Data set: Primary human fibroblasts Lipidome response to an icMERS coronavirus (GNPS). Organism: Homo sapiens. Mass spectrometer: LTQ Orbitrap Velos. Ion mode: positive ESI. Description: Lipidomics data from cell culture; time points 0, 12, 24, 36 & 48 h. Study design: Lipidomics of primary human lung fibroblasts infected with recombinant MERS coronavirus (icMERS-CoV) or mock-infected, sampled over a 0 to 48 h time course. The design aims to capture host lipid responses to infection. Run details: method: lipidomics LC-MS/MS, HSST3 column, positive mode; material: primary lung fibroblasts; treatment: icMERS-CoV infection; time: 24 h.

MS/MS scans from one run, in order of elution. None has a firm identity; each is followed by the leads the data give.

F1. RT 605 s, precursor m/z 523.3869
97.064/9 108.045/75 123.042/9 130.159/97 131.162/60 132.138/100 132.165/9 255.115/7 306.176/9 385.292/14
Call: Low-mass fragments fit 132.138 C7H18NO+, 130.159 C8H20N+.

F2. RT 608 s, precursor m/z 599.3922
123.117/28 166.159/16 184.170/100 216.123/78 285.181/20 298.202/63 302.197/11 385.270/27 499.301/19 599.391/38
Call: Ion formula probably C31H55N2O9+.
Peak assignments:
  123.117 = C9H15+
  166.159 = C11H20N+
  184.170 = C11H22NO+
  216.123 = C10H18NO4+
  285.181 = C14H25N2O4+
  298.202 = C16H28NO4+
  302.197 = C15H28NO5+
  385.270 = C20H37N2O5+
  499.301 = C25H43N2O8+
  599.391 = C31H55N2O9+ precursor

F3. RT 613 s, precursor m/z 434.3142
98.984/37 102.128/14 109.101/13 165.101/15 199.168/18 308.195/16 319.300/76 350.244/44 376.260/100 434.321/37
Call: Low-mass fragments fit 109.101 C8H13+, 102.128 C6H16N+.

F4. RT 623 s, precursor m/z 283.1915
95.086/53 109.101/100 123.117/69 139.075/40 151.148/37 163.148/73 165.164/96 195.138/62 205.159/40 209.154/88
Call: Likely formula C16H26O4 ([M+H]+, ion C16H27O4+).
Peak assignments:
  95.086 = C7H11+
  109.101 = C8H13+
  123.117 = C9H15+
  139.075 = C8H11O2+
  151.148 = C11H19+
  163.148 = C12H19+
  165.164 = C12H21+
  195.138 = C12H19O2+ (C4H8O2 lost)
  205.159 = C14H21O+ (C2H6O3 lost)
  209.154 = C13H21O2+ (C3H6O2 lost)

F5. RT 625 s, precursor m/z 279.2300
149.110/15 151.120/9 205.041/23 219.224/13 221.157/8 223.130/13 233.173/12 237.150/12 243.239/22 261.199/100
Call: The ion is C18H31O2+. A better scan would help confirm this. Some main peaks are unassigned, so the spectrum may be mixed.

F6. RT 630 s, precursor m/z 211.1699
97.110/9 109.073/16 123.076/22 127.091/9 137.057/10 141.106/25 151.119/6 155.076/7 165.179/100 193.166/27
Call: The ion is C13H23O2+. A better scan would help confirm this. Some main peaks are unassigned, so the spectrum may be mixed.

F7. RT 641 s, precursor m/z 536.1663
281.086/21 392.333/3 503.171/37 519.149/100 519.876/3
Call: Reads as siloxane background ion. A better scan would help confirm this.

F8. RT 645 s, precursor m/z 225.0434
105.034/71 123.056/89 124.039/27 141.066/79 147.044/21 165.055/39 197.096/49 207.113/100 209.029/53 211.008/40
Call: No confident match or formula.
